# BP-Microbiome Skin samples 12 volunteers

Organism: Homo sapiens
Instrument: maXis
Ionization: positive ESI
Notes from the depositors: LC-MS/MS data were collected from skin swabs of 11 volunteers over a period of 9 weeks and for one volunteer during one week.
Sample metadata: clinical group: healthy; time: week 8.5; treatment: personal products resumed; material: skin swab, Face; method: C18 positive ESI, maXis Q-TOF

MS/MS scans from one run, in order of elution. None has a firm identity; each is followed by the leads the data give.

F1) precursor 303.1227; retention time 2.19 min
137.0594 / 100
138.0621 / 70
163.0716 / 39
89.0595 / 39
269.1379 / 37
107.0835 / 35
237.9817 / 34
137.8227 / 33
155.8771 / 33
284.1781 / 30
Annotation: Ion formula probably C17H19O5+. Some main peaks are unassigned, so the spectrum may be mixed.

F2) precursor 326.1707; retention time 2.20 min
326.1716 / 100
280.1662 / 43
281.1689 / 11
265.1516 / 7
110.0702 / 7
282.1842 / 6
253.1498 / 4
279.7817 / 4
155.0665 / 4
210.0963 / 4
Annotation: C15H24N3O5+; most likely C15H23N3O5 as [M+H]+. No structure assigned. This scan alone may not settle the call. Confidence 0.76.
Possible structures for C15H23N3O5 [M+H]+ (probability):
  O=C(O)CCCCCCCC(=O)NC(Cc1cnc[nH]1)C(=O)O (in silico) (0.14)
  not listed (0.86)
Peak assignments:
  110.0702 = C5H8N3+
  155.0665 = C3H11N2O5+
  280.1662 = C14H22N3O3+ loss of CH2O2
  326.1716 = C15H24N3O5+ precursor

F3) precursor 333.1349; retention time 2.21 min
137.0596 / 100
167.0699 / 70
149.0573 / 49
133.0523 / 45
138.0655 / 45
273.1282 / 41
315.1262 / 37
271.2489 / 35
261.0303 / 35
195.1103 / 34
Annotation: Ion formula probably C18H21O6+. This scan alone may not settle the call. Some main peaks are unassigned, so the spectrum may be mixed.

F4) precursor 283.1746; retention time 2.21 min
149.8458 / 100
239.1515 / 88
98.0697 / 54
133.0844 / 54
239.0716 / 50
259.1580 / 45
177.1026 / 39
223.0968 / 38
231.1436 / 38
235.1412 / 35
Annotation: Ion formula probably C12H27O7+. This scan alone may not settle the call. Some main peaks are unassigned, so the spectrum may be mixed.

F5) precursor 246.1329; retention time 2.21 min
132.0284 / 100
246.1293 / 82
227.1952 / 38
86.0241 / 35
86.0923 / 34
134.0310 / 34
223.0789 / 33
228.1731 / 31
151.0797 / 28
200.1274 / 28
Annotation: Mass differences fit CH2O2 to 200.1274. By mass alone: 86.0241 C3H4NO2+.

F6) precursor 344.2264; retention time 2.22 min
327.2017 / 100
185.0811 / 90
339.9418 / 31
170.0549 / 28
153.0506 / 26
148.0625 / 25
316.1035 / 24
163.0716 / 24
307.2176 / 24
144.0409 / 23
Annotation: The ion is C14H34NO8+. This scan alone may not settle the call. Some main peaks are unassigned, so the spectrum may be mixed.

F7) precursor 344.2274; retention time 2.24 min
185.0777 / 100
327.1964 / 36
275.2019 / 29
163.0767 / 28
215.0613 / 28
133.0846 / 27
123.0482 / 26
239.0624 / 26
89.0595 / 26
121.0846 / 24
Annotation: The ion is C14H34NO8+. This scan alone may not settle the call. Some main peaks are unassigned, so the spectrum may be mixed.

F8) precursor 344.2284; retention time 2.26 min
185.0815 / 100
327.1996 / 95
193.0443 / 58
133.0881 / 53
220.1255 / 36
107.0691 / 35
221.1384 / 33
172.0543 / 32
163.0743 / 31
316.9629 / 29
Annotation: The ion is C14H34NO8+. This scan alone may not settle the call. Some main peaks are unassigned, so the spectrum may be mixed.

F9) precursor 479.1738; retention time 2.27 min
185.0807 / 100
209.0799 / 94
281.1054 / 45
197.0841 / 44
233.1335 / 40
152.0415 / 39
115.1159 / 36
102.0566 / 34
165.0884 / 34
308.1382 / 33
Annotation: The ion is C20H31O13+. This scan alone may not settle the call. Some main peaks are unassigned, so the spectrum may be mixed.

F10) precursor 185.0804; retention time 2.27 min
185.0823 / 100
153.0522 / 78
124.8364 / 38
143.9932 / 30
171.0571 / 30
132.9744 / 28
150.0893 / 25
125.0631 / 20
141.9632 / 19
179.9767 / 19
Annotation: The ion is C9H13O4+. This scan alone may not settle the call. Some main peaks are unassigned, so the spectrum may be mixed.

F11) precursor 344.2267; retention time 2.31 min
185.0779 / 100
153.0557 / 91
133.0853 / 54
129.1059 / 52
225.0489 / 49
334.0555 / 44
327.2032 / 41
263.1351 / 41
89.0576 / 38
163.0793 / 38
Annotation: The ion is C14H34NO8+. This scan alone may not settle the call. Some main peaks are unassigned, so the spectrum may be mixed.

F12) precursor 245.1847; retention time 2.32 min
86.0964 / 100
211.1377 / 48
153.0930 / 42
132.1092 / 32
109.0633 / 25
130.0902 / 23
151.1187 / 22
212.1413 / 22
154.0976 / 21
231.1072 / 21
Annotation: Ion formula probably C12H25N2O3+. This scan alone may not settle the call. Some main peaks are unassigned, so the spectrum may be mixed.

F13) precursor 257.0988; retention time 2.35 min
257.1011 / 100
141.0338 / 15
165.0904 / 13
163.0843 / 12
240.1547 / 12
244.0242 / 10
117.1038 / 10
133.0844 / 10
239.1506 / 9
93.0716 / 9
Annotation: The ion is C10H18NaO6+. This ion alone may not settle the call.

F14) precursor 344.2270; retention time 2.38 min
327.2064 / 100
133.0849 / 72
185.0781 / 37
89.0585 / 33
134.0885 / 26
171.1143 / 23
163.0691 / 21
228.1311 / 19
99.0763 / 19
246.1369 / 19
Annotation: The ion is C14H34NO8+. This scan alone may not settle the call. Some main peaks are unassigned, so the spectrum may be mixed.

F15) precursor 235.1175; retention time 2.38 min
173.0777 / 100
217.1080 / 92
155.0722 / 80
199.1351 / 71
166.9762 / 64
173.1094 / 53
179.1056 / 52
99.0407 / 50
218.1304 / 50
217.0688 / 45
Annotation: The ion is C10H19O6+. This scan alone may not settle the call. Some main peaks are unassigned, so the spectrum may be mixed.

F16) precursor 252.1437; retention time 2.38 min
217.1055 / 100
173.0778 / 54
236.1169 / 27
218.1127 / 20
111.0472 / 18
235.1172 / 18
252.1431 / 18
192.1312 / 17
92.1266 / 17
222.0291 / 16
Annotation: The ion is C10H22NO6+. This ion alone may not settle the call.

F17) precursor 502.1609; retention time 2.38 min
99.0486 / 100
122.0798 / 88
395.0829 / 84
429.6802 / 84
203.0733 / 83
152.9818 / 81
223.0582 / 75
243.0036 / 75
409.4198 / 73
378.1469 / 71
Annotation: By mass alone: 122.0798 C4H12NO3+.

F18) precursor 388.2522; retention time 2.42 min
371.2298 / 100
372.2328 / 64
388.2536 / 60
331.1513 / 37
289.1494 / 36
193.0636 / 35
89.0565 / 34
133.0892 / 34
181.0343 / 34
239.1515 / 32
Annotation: Ion formula probably C16H38NO9+. This scan alone may not settle the call. Some main peaks are unassigned, so the spectrum may be mixed.

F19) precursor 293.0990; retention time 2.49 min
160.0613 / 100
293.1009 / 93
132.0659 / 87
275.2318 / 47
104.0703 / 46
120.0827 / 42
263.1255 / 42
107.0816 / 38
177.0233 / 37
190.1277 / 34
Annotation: By mass alone: 104.0703 C4H10NO2+.

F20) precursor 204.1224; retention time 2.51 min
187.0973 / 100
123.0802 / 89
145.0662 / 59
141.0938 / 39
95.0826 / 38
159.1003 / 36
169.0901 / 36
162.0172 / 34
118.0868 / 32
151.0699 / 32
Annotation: The ion is C9H18NO4+. This scan alone may not settle the call.

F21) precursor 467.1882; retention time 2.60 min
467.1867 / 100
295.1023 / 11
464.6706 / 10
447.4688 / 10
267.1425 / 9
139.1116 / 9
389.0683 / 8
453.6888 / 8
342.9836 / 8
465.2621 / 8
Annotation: The ion is C21H32NaO10+. This ion alone may not settle the call.

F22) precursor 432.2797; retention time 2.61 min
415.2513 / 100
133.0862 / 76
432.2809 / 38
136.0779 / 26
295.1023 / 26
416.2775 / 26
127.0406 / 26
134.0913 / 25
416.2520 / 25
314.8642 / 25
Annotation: The ion is C18H42NO10+. This scan alone may not settle the call. Some main peaks are unassigned, so the spectrum may be mixed.

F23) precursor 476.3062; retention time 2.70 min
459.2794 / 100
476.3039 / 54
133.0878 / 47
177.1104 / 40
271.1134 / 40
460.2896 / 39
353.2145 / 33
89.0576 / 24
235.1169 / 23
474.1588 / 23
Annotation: The ion is C20H46NO11+. This scan alone may not settle the call.

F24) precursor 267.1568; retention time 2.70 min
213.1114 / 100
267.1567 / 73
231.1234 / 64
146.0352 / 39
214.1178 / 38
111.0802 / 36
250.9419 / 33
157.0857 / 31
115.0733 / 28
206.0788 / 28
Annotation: Ion formula probably C15H23O4+. This scan alone may not settle the call.

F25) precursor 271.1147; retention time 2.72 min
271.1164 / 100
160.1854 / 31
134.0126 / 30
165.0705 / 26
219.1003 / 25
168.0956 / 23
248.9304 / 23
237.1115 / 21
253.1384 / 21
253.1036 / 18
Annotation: Ion formula probably C11H20NaO6+. This ion alone may not settle the call.

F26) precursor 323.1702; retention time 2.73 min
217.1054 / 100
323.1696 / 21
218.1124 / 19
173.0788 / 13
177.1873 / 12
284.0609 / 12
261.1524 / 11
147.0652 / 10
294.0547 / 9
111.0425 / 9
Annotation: Tentatively bis[2-(2-hydroxyethoxy)ethyl] hexanedioate, O=C(CCCCC(=O)OCCOCCO)OCCOCCO (C14H26O8, [M+H]+). This scan alone may not settle the call. Confidence 0.69.
Possible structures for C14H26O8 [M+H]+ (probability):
  bis[2-(2-hydroxyethoxy)ethyl] hexanedioate, O=C(CCCCC(=O)OCCOCCO)OCCOCCO (0.69)
  not listed (0.31)
Peak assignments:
  111.0425 = C6H7O2+
  147.0652 = C6H11O4+
  217.1054 = C10H17O5+
  323.1696 = C14H27O8+ precursor

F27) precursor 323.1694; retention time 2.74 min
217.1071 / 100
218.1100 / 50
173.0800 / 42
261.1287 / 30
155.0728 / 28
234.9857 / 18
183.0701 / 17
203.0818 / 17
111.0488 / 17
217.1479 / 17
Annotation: The ion is C14H27O8+. This scan alone may not settle the call. Some main peaks are unassigned, so the spectrum may be mixed.

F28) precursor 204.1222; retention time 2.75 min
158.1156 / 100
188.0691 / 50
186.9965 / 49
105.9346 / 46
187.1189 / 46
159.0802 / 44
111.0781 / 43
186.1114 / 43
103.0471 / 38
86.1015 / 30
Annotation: Mass differences fit H2O to 186.1114, CH2O2 to 158.1156.

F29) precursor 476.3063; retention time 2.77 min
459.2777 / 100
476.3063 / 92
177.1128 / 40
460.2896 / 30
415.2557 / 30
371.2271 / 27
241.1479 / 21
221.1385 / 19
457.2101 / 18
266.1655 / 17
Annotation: Ion formula probably C20H46NO11+. This scan alone may not settle the call. Confidence 0.82.
Peak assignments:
  177.1128 = C8H17O4+
  221.1385 = C10H21O5+
  371.2271 = C16H35O9+
  415.2557 = C18H39O10+ loss of C2H7NO
  459.2777 = C20H43O11+ loss of NH3
  476.3063 = C20H46NO11+ precursor

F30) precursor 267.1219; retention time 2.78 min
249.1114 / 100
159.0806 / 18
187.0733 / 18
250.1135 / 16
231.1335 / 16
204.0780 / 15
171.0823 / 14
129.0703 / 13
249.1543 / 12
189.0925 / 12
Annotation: Ion formula probably C14H19O5+. Confidence 0.63.
Peak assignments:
  129.0703 = C10H9+
  159.0806 = C11H11O+
  189.0925 = C12H13O2+ loss of C2H6O3
  249.1114 = C14H17O4+ loss of H2O
